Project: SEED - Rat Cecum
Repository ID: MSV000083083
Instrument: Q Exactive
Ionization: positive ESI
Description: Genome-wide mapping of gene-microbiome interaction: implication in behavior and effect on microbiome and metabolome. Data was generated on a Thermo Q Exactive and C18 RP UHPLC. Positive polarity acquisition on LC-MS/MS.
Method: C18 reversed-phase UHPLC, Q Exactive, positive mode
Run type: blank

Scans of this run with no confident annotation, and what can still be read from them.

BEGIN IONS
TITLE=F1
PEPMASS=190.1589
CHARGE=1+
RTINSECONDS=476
107.0609 5
114.9144 5
121.0282 4
122.8361 4
148.1121 52 C10H14N+
149.0235 25
156.1944 5
159.9936 5
190.1588 100 precursor
END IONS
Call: Tentative composition C13H20N+. (p = 0.79)

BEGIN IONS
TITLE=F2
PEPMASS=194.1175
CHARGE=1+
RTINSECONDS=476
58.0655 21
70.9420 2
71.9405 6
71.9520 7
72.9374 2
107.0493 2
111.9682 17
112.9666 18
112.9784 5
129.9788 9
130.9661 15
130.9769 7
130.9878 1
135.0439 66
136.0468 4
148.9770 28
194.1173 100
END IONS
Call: Ion C11H16NO2+, likely [M]+ of C11H16NO2; structure open.

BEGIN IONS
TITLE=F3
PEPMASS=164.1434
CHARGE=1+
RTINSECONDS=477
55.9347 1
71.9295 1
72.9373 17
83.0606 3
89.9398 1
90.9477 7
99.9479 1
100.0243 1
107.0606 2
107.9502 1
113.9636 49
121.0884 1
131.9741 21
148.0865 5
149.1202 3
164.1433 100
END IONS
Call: Likely inorganic or metal-containing ion. (p = 0.80)

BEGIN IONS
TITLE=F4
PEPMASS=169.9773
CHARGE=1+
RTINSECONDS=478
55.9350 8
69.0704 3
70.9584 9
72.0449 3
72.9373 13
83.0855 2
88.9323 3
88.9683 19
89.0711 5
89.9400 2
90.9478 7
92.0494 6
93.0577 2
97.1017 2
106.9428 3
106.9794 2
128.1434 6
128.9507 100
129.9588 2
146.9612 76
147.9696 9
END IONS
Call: Likely inorganic or metal-containing ion. (p = 0.80)

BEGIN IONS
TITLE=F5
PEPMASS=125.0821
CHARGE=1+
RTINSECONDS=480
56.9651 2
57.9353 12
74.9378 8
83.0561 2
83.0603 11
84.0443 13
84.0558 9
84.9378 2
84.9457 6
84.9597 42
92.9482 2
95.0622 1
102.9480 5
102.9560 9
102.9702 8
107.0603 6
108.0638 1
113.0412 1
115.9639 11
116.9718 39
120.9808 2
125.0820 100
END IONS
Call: No confident formula. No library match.

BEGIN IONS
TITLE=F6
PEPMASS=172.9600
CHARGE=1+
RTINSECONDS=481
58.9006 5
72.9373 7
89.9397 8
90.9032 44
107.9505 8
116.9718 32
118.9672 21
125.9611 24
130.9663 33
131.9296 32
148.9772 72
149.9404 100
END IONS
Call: Likely inorganic or metal-containing ion. (p = 0.80)

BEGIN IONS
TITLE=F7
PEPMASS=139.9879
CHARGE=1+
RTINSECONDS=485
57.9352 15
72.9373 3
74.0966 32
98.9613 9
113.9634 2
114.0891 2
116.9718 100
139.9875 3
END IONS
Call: Likely inorganic or metal-containing ion. This scan alone may not settle the call. (p = 0.78)

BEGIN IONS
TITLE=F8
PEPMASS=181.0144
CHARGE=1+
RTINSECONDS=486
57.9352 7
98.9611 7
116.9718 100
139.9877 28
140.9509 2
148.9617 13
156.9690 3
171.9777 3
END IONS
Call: Likely inorganic or metal-containing ion. (p = 0.80)

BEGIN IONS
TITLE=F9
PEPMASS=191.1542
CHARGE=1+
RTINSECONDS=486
142.0877 4
148.1119 97 C10H14N+
174.1279 9 C12H16N+
191.1535 100 precursor
END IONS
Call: Ion C12H19N2+, likely [M+H]+ of C12H18N2; structure open. (p = 0.87)

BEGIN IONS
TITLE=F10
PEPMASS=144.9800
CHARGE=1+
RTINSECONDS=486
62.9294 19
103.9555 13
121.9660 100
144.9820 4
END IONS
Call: Likely inorganic or metal-containing ion. This scan alone may not settle the call. (p = 0.78)

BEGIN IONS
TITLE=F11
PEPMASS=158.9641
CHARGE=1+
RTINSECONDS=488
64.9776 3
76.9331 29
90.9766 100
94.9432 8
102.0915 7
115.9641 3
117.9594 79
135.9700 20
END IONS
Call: Likely inorganic or metal-containing ion. (p = 0.80)

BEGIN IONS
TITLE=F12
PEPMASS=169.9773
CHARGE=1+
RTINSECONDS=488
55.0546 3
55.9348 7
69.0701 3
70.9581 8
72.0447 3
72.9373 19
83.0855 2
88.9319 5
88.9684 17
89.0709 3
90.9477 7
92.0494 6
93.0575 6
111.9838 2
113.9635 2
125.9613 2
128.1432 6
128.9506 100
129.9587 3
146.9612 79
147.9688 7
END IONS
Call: Likely inorganic or metal-containing ion. (p = 0.80)

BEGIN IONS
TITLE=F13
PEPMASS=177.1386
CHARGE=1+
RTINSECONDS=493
58.0656 2
88.0213 3
94.8998 2
111.9679 2
112.9989 2
119.0488 9
134.0963 52 C9H12N+
135.9267 3
153.9361 11
177.1381 100 precursor
END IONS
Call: Tentative composition C11H17N2+. (p = 0.62).
Chance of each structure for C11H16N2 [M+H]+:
- 0.11 1-(3-Methylphenyl)piperazine, Cc1cccc(N2CCNCC2)c1
- 0.89 none of these

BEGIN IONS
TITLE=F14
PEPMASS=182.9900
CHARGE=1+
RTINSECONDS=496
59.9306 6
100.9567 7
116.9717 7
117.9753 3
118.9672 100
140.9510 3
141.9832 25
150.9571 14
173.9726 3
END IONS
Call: Likely inorganic or metal-containing ion. (p = 0.80)

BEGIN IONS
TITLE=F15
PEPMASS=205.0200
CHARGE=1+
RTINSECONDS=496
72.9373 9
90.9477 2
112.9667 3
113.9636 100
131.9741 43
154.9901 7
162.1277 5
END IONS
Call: Likely inorganic or metal-containing ion. (p = 0.80)

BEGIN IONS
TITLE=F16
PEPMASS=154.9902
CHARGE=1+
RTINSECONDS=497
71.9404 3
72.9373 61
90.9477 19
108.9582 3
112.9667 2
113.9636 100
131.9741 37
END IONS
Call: Likely inorganic or metal-containing ion. (p = 0.80)

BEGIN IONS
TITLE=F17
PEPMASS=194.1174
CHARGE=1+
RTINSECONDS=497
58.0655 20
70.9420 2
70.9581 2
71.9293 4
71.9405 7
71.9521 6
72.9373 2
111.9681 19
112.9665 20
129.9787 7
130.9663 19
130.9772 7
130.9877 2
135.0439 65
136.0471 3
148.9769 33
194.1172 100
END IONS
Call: Ion C11H16NO2+, likely [M]+ of C11H16NO2; structure open.

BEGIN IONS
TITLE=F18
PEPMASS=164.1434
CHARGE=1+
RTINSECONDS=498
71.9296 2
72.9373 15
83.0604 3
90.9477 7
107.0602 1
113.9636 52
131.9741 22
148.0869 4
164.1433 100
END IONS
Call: Likely inorganic or metal-containing ion. (p = 0.80)

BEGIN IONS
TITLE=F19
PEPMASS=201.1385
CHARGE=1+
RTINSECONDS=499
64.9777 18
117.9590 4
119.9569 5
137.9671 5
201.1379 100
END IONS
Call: Composition C13H17N2+; not identified further. This scan alone may not settle the call.
